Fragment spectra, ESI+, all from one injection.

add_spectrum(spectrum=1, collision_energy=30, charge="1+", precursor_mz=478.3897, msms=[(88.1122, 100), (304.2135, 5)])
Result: Composition C29H52NO4+; not identified further. Estimated probability 0.92. tR 10.2 min.
Annotated peaks: 88.1122 C5H14N+

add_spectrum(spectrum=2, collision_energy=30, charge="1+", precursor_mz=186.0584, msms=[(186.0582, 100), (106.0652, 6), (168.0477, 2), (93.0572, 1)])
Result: Ion formula probably C8H12NO2S+. The call may need more than this one scan. Estimated probability 0.81. tR 9.9 min.
Annotated peaks: 93.0572 C6H7N+•; 106.0652 C7H8N+ loss of CH4O2S; 168.0477 C8H10NOS+ loss of H2O; 186.0582 C8H12NO2S+ (precursor)

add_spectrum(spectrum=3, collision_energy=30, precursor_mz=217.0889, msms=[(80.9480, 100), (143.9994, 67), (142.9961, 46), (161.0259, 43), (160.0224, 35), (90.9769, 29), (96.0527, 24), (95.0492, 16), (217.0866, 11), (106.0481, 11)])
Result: Mass differences fit C4H8 to 161.0259. By mass alone: 95.0492 C6H7O+. tR 9.6 min.

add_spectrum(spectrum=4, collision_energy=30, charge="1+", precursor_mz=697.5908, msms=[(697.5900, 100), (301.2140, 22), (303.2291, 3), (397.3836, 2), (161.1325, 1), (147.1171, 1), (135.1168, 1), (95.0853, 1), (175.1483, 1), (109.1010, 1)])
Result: Ion C47H78NaO2+, likely [M+Na]+ of C47H78O2; structure open. Estimated probability 0.77. tR 10.3 min.
Annotated peaks: 95.0853 C7H11+; 135.1168 C10H15+; 147.1171 C11H15+; 161.1325 C12H17+; 175.1483 C13H19+; 301.2140 C18H30NaO2+; 303.2291 C18H32NaO2+; 397.3836 C29H49+; 697.5900 C47H78NaO2+ (precursor)
Chance of each structure for C47H78O2 [M+Na]+: CCCCCC=CCC=CCC=CCCCCC(=O)OC1CCC2(C)C(=CCC3C2CCC2(C)C(C(C)CCC(CC)C(C)C)CCC32)C1 (30%); not listed (70%)

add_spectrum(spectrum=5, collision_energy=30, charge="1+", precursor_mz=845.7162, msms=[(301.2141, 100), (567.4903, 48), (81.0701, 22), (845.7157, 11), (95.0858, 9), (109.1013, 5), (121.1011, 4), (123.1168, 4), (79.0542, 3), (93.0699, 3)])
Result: Ion formula probably C58H94NaO2+. Another ion of the same compound would help confirm this. Estimated probability 0.71. tR 10.3 min.
Annotated peaks: 81.0701 C6H9+; 95.0858 C7H11+; 109.1013 C8H13+; 301.2141 C18H30NaO2+; 845.7157 C58H94NaO2+ (precursor)

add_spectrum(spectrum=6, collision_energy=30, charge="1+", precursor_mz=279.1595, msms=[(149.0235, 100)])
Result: [M+H]+ of C16H22O4; a weak lead is Dibutyl phthalate, CCCCOC(=O)c1ccccc1C(=O)OCCCC or something close to it. Estimated probability 0.61. tR 10.1 min.
Annotated peaks: 149.0235 C8H5O3+
Chance of each structure for C16H22O4 [M+H]+: Dibutyl phthalate, CCCCOC(=O)c1ccccc1C(=O)OCCCC (47%); Diisobutyl phthalate, CC(C)COC(=O)c1ccccc1C(=O)OCC(C)C (7%); Octyl hydrogen phthalate, CCCCCCCCOC(=O)c1ccccc1C(=O)O (5%); not listed (41%)

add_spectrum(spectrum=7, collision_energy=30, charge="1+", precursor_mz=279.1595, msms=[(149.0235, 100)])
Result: [M+H]+ of C16H22O4; a weak lead is Dibutyl phthalate, CCCCOC(=O)c1ccccc1C(=O)OCCCC or something close to it. Estimated probability 0.63. tR 10.2 min.
Annotated peaks: 149.0235 C8H5O3+
Chance of each structure for C16H22O4 [M+H]+: Dibutyl phthalate, CCCCOC(=O)c1ccccc1C(=O)OCCCC (48%); Diisobutyl phthalate, CC(C)COC(=O)c1ccccc1C(=O)OCC(C)C (7%); Octyl hydrogen phthalate, CCCCCCCCOC(=O)c1ccccc1C(=O)O (5%); not listed (40%)

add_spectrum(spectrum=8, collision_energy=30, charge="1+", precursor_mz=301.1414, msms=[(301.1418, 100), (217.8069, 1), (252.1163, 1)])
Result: Ion formula probably C16H22NaO4+. This scan alone may not settle the call. tR 10.2 min.

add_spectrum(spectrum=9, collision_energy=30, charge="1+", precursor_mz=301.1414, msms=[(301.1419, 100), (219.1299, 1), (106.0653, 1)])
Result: Composition C16H22NaO4+; not identified further. This scan alone may not settle the call. tR 10.3 min.

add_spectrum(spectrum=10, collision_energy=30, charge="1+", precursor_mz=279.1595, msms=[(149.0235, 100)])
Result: [M+H]+ of C16H22O4; a weak lead is Dibutyl phthalate, CCCCOC(=O)c1ccccc1C(=O)OCCCC or something close to it. Estimated probability 0.61. tR 9.7 min.
Annotated peaks: 149.0235 C8H5O3+
Chance of each structure for C16H22O4 [M+H]+: Dibutyl phthalate, CCCCOC(=O)c1ccccc1C(=O)OCCCC (48%); Diisobutyl phthalate, CC(C)COC(=O)c1ccccc1C(=O)OCC(C)C (7%); Octyl hydrogen phthalate, CCCCCCCCOC(=O)c1ccccc1C(=O)O (5%); not listed (40%)

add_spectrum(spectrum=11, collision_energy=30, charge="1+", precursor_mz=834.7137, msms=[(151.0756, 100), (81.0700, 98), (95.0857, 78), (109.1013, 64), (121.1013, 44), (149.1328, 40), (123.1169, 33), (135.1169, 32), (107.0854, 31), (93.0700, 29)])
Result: By mass alone: 151.0756 C9H11O2+, 149.1328 C11H17+, 135.1169 C10H15+, 123.1169 C9H15+, 121.1013 C9H13+, 109.1013 C8H13+, 107.0854 C8H11+, 95.0857 C7H11+, 93.0700 C7H9+, 81.0700 C6H9+. tR 10.1 min.

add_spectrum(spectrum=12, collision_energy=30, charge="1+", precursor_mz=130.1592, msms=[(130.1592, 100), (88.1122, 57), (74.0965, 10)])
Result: Composition C8H20N+; not identified further. Estimated probability 1.00. tR 9.9 min.
Annotated peaks: 74.0965 C4H12N+ loss of C4H8; 88.1122 C5H14N+ loss of C3H6; 130.1592 C8H20N+ (precursor)

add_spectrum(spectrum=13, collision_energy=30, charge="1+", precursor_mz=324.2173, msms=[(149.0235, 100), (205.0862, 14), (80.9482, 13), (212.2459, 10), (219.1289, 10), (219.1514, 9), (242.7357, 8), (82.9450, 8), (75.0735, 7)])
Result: Composition C18H30NO4+; not identified further. Class: Benzene and substituted derivatives. This scan alone may not settle the call. Estimated probability 0.96. tR 9.8 min.
Annotated peaks: 149.0235 C8H5O3+

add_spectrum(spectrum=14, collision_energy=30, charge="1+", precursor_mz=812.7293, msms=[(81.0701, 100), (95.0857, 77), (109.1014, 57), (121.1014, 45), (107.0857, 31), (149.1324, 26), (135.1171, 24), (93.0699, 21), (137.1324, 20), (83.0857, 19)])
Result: Ion formula probably C56H94NO2+. Estimated probability 0.55. tR 9.9 min.
Annotated peaks: 81.0701 C6H9+; 83.0857 C6H11+; 93.0699 C7H9+; 95.0857 C7H11+; 107.0857 C8H11+; 109.1014 C8H13+; 121.1014 C9H13+; 135.1171 C10H15+; 137.1324 C10H17+; 149.1324 C11H17+

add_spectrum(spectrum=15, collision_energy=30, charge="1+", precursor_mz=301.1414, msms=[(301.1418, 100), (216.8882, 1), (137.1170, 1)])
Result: Ion formula probably C16H22NaO4+. This scan alone may not settle the call. tR 10.2 min.

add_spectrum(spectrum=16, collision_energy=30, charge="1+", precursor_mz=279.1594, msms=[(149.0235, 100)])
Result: [M+H]+ of C16H22O4; a weak lead is Dibutyl phthalate, CCCCOC(=O)c1ccccc1C(=O)OCCCC or something close to it. Estimated probability 0.61. tR 9.8 min.
Annotated peaks: 149.0235 C8H5O3+
Chance of each structure for C16H22O4 [M+H]+: Dibutyl phthalate, CCCCOC(=O)c1ccccc1C(=O)OCCCC (48%); Diisobutyl phthalate, CC(C)COC(=O)c1ccccc1C(=O)OCC(C)C (7%); Octyl hydrogen phthalate, CCCCCCCCOC(=O)c1ccccc1C(=O)O (5%); not listed (40%)

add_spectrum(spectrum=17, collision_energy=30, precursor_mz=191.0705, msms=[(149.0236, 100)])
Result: Composition C11H11O3+; not identified further. Estimated probability 0.99. tR 9.7 min.
Annotated peaks: 149.0236 C8H5O3+ loss of C3H6
Chance of each structure for C11H12O4 [M+H-H2O]+: 2-propoxycarbonylbenzoic acid, CCCOC(=O)c1ccccc1C(=O)O (40%); not listed (60%)

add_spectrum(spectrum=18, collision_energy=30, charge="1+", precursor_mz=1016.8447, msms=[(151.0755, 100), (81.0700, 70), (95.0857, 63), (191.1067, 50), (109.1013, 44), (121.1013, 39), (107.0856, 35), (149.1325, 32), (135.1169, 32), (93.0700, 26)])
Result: By mass alone: 151.0755 C9H11O2+, 149.1325 C11H17+, 135.1169 C10H15+, 121.1013 C9H13+, 109.1013 C8H13+, 107.0856 C8H11+, 95.0857 C7H11+, 93.0700 C7H9+, 81.0700 C6H9+. tR 9.6 min.

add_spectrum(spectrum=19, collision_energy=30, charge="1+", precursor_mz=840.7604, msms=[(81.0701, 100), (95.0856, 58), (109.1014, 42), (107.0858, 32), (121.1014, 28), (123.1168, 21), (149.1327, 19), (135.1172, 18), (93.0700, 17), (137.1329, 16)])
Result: Ion C58H98NO2+, likely [M+NH4]+ of C58H94O2; structure open. Estimated probability 0.72. tR 10.3 min.
Annotated peaks: 81.0701 C6H9+; 93.0700 C7H9+; 95.0856 C7H11+; 107.0858 C8H11+; 109.1014 C8H13+; 121.1014 C9H13+; 123.1168 C9H15+; 135.1172 C10H15+; 137.1329 C10H17+; 149.1327 C11H17+

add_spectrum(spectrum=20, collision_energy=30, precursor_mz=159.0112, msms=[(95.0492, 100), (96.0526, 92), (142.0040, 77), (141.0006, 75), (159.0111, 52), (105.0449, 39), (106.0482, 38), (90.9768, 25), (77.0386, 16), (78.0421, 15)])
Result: Benzenesulfonic acid, O=S(=O)(O)c1ccccc1; C6H6O3S, [M+H]+. No standard was run. Some main peaks are unassigned, so the spectrum may be mixed. The spectrum may be mixed. tR 10.0 min.

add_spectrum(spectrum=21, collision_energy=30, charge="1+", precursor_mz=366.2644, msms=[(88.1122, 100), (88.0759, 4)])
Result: Ion formula probably C21H36NO4+. Estimated probability 0.76. tR 9.7 min.
Annotated peaks: 88.1122 C5H14N+

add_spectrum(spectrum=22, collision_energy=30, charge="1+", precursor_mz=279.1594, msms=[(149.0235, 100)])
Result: [M+H]+ of C16H22O4; a weak lead is Dibutyl phthalate, CCCCOC(=O)c1ccccc1C(=O)OCCCC or something close to it. Estimated probability 0.62. tR 10.1 min.
Annotated peaks: 149.0235 C8H5O3+
Chance of each structure for C16H22O4 [M+H]+: Dibutyl phthalate, CCCCOC(=O)c1ccccc1C(=O)OCCCC (48%); Diisobutyl phthalate, CC(C)COC(=O)c1ccccc1C(=O)OCC(C)C (7%); Octyl hydrogen phthalate, CCCCCCCCOC(=O)c1ccccc1C(=O)O (5%); not listed (40%)

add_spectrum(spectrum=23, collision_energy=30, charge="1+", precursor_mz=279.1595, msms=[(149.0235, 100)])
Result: [M+H]+ of C16H22O4; a weak lead is Dibutyl phthalate, CCCCOC(=O)c1ccccc1C(=O)OCCCC or something close to it. This scan alone may not settle the call. Estimated probability 0.57. tR 9.8 min.
Annotated peaks: 149.0235 C8H5O3+
Chance of each structure for C16H22O4 [M+H]+: Dibutyl phthalate, CCCCOC(=O)c1ccccc1C(=O)OCCCC (43%); Diisobutyl phthalate, CC(C)COC(=O)c1ccccc1C(=O)OCC(C)C (6%); Octyl hydrogen phthalate, CCCCCCCCOC(=O)c1ccccc1C(=O)O (5%); MEHP, CCCCC(CC)COC(=O)c1ccccc1C(=O)O (4%); not listed (42%)

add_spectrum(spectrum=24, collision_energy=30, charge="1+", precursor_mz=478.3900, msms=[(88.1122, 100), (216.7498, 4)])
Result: Ion formula probably C29H52NO4+. Estimated probability 0.89. tR 10.1 min.
Annotated peaks: 88.1122 C5H14N+

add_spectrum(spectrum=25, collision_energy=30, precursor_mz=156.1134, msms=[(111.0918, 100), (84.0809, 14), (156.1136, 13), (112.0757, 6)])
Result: Ion C7H14N3O+, likely [M+H]+ of C7H13N3O; structure open. Class: Carboxylic acids and derivatives. Estimated probability 0.71. tR 9.7 min.
Annotated peaks: 84.0809 C5H10N+ loss of C2H4N2O; 111.0918 C6H11N2+ loss of CH3NO; 112.0757 C6H10NO+ loss of CH4N2; 156.1136 C7H14N3O+ (precursor)

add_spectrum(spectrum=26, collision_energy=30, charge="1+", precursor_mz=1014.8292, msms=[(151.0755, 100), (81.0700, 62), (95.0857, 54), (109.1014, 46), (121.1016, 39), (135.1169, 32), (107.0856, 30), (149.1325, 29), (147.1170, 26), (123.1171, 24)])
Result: By mass alone: 151.0755 C9H11O2+, 149.1325 C11H17+, 147.1170 C11H15+, 135.1169 C10H15+, 123.1171 C9H15+, 121.1016 C9H13+, 109.1014 C8H13+, 107.0856 C8H11+, 95.0857 C7H11+, 81.0700 C6H9+. tR 10.1 min.

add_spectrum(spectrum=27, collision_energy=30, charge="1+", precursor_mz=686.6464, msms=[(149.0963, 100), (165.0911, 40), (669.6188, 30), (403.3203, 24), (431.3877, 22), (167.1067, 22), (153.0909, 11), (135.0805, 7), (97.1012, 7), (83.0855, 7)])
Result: [M+NH4]+ of C45H80O3; a weak lead is CCCCCCCCCCCCCCCC(=O)Oc1c(C)c(C)c2c(c1C)CCC(C)(CCCC(C)CCCC(C)CCCC(C)C)O2 or something close to it. Estimated probability 0.68. tR 10.2 min.
Annotated peaks: 83.0855 C6H11+; 97.1012 C7H13+; 135.0805 C9H11O+; 149.0963 C10H13O+; 153.0909 C9H13O2+; 165.0911 C10H13O2+; 167.1067 C10H15O2+; 403.3203 C26H43O3+; 431.3877 C29H51O2+; 669.6188 C45H81O3+ loss of NH3
Chance of each structure for C45H80O3 [M+NH4]+: CCCCCCCCCCCCCCCC(=O)Oc1c(C)c(C)c2c(c1C)CCC(C)(CCCC(C)CCCC(C)CCCC(C)C)O2 (68%); CCCCCCCCCCCCCCCCC1(C)CCc2c(C)c(OC(=O)CCCCCCCCCCCCCCC)c(C)c(C)c2O1 (10%); not listed (22%)

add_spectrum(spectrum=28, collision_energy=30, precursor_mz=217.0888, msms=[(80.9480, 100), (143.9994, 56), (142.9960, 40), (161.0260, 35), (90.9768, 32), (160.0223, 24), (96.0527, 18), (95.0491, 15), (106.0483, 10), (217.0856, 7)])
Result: Mass differences fit C4H8 to 161.0260. By mass alone: 95.0491 C6H7O+. The spectrum may be mixed. tR 10.2 min.

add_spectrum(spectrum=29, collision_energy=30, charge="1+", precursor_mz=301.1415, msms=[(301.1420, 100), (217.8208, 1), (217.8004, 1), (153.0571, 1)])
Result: Ion formula probably C16H22NaO4+. This scan alone may not settle the call. tR 10.0 min.

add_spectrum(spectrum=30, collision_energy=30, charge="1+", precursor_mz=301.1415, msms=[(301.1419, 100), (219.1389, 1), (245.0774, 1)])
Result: [M+Na]+ of C16H22O4; a weak lead is Dibutyl phthalate, CCCCOC(=O)c1ccccc1C(=O)OCCCC or something close to it. This scan alone may not settle the call. Estimated probability 0.52. tR 10.3 min.
Annotated peaks: 219.1389 C14H19O2+ loss of C2H3NaO2; 301.1419 C16H22NaO4+ (precursor)
Chance of each structure for C16H22O4 [M+Na]+: Dibutyl phthalate, CCCCOC(=O)c1ccccc1C(=O)OCCCC (52%); Diisobutyl phthalate, CC(C)COC(=O)c1ccccc1C(=O)OCC(C)C (14%); Dibutyl terephthalate, CCCCOC(=O)c1ccc(C(=O)OCCCC)cc1 (6%); 8-methoxy-2,2-dimethyl-7-(2-methylpropoxy)-3H-chromen-4-one, COc1c(OCC(C)C)ccc2c1OC(C)(C)CC2=O (3%); not listed (25%)

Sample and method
Organism: Arabidopsis thaliana
Acquired on: Thermo Q Exactive HF hybrid Orbitrap
Run details: method: lipidomics, CSH C18, positive mode; material: plant tissue
Study: Arabidopsis Nit1 knockout metabolomics
